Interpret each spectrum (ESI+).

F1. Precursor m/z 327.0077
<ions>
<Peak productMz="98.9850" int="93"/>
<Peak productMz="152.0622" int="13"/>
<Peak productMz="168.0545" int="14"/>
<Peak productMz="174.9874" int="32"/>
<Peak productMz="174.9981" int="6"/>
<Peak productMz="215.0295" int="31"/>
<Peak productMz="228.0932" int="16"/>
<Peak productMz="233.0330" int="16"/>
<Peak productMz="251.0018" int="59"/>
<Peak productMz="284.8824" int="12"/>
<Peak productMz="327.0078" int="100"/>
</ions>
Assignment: Tentative composition C9H19Cl3O4P+. Retention time: 20 s.

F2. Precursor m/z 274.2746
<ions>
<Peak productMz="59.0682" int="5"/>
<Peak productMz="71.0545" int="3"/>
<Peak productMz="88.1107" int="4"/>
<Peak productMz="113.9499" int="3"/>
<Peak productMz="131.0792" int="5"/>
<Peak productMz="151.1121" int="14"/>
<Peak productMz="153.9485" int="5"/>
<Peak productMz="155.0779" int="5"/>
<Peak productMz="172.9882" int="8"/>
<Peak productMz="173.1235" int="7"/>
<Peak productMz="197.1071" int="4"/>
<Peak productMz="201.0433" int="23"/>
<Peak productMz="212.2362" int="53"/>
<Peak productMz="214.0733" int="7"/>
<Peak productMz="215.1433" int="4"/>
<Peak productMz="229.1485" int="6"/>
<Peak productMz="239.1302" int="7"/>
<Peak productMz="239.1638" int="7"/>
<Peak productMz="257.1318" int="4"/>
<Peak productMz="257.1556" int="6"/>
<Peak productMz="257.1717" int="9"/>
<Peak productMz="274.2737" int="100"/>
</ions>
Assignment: Main product ions: 212.2362 C14H30N+, 88.1107 C5H14N+. Tentative composition C16H36NO2+. Retention time: 46 s.

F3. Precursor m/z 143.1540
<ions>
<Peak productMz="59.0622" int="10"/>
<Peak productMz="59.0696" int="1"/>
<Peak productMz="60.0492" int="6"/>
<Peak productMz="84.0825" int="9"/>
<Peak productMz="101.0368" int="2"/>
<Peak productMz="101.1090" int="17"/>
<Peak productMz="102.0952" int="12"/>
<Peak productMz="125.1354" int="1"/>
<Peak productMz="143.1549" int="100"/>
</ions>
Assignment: Ion C8H19N2+, likely [M+H]+ of C8H18N2; structure open. Retention time: 100 s.

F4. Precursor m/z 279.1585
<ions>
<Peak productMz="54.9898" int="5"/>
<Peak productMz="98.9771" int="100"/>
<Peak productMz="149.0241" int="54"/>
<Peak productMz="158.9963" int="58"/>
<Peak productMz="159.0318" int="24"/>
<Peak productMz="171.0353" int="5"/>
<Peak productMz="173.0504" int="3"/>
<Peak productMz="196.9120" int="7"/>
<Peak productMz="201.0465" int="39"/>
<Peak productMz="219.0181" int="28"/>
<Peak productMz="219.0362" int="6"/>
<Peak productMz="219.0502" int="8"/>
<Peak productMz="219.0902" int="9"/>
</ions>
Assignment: Reads as calcium adduct ion (CaC10H27N2O4+). Confidence 0.73. Retention time: 8 s.

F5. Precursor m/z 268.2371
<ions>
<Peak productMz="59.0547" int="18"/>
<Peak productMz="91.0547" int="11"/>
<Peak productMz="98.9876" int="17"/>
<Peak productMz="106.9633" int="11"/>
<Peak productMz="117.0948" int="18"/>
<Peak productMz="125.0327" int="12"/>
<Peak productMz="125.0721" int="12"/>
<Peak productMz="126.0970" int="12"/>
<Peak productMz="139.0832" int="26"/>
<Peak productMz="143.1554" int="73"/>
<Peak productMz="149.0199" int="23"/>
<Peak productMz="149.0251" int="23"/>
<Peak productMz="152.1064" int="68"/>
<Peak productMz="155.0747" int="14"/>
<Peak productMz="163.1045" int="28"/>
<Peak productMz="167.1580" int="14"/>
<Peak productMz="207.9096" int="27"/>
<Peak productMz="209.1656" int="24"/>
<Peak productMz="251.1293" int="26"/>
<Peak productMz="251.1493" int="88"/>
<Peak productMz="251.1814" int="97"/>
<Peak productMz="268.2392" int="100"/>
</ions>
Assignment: Precursor loses C3H9N to 209.1656. Small ions: 143.1554 C8H19N2+. Retention time: 136 s.

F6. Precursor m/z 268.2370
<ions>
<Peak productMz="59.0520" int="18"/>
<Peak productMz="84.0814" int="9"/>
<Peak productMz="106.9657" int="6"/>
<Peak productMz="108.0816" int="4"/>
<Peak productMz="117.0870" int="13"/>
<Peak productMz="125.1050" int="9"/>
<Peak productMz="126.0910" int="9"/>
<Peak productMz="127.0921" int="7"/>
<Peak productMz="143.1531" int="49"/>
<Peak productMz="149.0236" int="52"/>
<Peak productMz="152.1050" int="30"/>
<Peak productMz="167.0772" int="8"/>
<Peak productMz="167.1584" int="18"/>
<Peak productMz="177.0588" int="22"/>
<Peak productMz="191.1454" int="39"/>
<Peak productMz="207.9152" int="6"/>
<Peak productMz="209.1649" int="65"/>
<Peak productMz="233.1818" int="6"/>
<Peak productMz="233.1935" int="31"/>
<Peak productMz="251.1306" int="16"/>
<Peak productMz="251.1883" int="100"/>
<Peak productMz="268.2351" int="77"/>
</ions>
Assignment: Precursor loses C3H9N to 209.1649. Small ions: 143.1531 C8H19N2+, 84.0814 C5H10N+. Retention time: 50 s.

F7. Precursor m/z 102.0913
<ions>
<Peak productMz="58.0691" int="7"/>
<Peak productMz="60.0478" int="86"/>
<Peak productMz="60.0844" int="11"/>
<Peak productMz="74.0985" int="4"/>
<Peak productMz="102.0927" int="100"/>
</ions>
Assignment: Tentative composition C5H12NO+. Retention time: 93 s.

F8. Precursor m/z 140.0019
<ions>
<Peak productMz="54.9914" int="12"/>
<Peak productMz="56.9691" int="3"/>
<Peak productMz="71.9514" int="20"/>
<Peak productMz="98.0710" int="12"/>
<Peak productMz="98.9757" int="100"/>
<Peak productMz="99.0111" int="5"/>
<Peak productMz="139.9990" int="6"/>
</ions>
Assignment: Likely inorganic or metal-containing ion. Confidence 0.80. Retention time: 88 s.

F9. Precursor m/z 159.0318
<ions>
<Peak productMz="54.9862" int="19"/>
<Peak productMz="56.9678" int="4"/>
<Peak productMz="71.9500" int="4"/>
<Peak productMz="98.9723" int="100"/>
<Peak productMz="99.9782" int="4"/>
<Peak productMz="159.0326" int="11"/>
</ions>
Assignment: Likely inorganic or metal-containing ion. Confidence 0.80. Retention time: 11 s.

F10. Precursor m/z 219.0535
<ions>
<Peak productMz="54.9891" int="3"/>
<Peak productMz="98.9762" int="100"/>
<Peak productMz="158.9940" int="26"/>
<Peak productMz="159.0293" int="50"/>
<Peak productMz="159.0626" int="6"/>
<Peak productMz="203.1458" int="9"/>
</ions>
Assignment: Likely metal adduct ion. Confidence 0.60. Retention time: 74 s.

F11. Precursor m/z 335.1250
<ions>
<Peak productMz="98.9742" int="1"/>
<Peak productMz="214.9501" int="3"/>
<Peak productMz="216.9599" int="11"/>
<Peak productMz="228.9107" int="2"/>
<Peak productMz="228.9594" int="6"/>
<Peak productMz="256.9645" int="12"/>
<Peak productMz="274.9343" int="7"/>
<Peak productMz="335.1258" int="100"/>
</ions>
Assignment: The ion is C19H20NaO4+. This ion alone may not settle the call. Retention time: 65 s.

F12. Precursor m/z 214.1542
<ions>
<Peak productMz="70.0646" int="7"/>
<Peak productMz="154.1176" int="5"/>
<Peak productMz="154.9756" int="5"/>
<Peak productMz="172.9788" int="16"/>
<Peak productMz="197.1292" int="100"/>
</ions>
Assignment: Precursor loses NH3 to 197.1292. Small ions: 70.0646 C4H8N+. Formula candidates: C10H20N3O2+ (60% of fragment height). If right, neutral C10H19N3O2, [M+H]+. Retention time: 22 s.

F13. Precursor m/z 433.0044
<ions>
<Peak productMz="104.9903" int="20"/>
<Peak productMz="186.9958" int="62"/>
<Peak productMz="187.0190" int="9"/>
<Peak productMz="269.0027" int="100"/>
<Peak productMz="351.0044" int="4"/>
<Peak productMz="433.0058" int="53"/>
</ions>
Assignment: Reads as salt cluster ion (C10H15O10Na6+). Confidence 0.83. Retention time: 24 s.

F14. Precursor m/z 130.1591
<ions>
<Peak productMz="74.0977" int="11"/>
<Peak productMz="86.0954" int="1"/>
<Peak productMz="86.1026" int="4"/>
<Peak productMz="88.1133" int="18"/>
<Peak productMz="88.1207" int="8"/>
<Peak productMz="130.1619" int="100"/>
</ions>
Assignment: Precursor loses C3H6 to 88.1133, C4H8 to 74.0977. Small ions: 88.1133 C5H14N+, 86.0954 C5H12N+, 74.0977 C4H12N+. Retention time: 100 s.

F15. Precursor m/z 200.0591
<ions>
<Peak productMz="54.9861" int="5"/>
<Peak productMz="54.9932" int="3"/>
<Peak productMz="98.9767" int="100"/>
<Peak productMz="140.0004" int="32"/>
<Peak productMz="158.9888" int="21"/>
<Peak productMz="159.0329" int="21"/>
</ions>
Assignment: Reads as calcium adduct ion (CaC7H14NO3+). Confidence 0.58. Retention time: 69 s.

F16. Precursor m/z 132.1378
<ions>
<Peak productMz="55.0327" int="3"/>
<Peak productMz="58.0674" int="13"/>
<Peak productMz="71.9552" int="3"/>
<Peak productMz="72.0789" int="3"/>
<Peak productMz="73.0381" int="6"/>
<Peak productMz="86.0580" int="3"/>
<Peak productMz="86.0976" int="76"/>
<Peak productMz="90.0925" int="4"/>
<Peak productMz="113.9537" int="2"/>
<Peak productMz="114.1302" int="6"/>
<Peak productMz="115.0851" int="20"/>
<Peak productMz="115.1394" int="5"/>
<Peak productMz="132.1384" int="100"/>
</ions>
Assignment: Formula candidates: C7H18NO+ (33% of fragment height). Under C7H18NO+: fragment formulas: 90.0925 C4H12NO+, 86.0976 C5H12N+. Retention time: 80 s.

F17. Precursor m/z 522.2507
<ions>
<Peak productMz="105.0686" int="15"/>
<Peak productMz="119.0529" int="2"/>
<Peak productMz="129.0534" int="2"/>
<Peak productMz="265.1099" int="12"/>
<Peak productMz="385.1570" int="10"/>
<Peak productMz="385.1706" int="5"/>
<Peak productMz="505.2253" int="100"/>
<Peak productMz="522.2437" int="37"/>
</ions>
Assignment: Precursor loses NH3 to 505.2253. Formula candidates: C27H40NO7S+ (89% of fragment height); C25H41NNaO7S+ (93% of fragment height). Retention time: 58 s.

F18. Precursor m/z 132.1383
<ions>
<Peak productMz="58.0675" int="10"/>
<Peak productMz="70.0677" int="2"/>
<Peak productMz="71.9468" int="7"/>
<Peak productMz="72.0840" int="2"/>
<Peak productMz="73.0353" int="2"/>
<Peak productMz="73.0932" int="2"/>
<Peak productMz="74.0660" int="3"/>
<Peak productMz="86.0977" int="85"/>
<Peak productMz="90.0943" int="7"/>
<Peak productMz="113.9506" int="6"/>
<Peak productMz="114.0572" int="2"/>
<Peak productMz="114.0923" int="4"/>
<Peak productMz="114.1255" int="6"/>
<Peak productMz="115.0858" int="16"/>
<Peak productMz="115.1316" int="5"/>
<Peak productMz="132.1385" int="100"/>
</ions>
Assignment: Precursor loses C2H6O to 86.0977. Tentative composition C7H18NO+. The call may need more than this one scan. Confidence 0.53. Retention time: 140 s.

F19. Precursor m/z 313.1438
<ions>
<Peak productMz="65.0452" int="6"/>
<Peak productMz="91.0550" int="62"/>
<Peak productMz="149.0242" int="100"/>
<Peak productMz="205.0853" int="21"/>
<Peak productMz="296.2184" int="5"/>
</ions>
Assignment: Fragments: 205.0853 C12H13O3+, 149.0242 C8H5O3+, 91.0550 C7H7+. Likely Benzyl butyl phthalate, CCCCOC(=O)c1ccccc1C(=O)OCc1ccccc1 or a close isomer (C19H20O4, [M+H]+). Likely class: Benzene and substituted derivatives. Confidence 0.81. Retention time: 141 s.
Candidates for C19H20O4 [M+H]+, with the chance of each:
  45% Benzyl butyl phthalate, CCCCOC(=O)c1ccccc1C(=O)OCc1ccccc1
  55% not listed

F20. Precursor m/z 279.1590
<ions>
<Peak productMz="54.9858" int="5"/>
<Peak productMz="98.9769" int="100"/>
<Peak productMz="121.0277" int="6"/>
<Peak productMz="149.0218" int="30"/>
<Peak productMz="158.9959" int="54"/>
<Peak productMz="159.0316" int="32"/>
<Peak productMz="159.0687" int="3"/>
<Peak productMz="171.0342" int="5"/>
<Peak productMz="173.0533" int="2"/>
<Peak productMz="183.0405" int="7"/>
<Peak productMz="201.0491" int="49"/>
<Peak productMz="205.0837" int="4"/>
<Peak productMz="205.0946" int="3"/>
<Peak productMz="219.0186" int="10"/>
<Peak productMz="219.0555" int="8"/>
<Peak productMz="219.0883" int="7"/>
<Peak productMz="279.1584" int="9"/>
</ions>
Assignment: Reads as calcium adduct ion (CaC10H27N2O4+). Confidence 0.73. Retention time: 90 s.

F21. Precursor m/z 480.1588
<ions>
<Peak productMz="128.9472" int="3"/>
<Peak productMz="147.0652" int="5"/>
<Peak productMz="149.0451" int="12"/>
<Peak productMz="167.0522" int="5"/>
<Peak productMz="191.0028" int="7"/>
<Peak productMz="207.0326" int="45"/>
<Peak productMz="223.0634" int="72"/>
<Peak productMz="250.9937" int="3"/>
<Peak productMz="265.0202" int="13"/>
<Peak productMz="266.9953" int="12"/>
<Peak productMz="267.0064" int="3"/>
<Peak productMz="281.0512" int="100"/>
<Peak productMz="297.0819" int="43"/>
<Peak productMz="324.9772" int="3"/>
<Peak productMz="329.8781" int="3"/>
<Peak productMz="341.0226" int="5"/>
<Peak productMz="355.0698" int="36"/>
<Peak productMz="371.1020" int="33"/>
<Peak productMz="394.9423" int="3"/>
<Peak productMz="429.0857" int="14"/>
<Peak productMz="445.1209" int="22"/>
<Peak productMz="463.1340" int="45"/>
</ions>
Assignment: Precursor loses NH3 to 463.1340, H2O + NH3 to 445.1209. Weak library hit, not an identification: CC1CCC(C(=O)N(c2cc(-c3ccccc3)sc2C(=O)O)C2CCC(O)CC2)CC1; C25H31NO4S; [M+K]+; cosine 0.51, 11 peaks. Retention time: 128 s.

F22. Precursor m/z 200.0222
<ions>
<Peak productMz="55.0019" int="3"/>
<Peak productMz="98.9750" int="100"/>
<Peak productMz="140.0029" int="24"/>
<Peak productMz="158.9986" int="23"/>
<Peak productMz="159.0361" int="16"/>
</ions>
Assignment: Reads as calcium adduct ion (CaC6H10NO4+). Confidence 0.80. Retention time: 6 s.

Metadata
This injection: method: positive ion mode; run type: standard; material: lipid standards
Dataset: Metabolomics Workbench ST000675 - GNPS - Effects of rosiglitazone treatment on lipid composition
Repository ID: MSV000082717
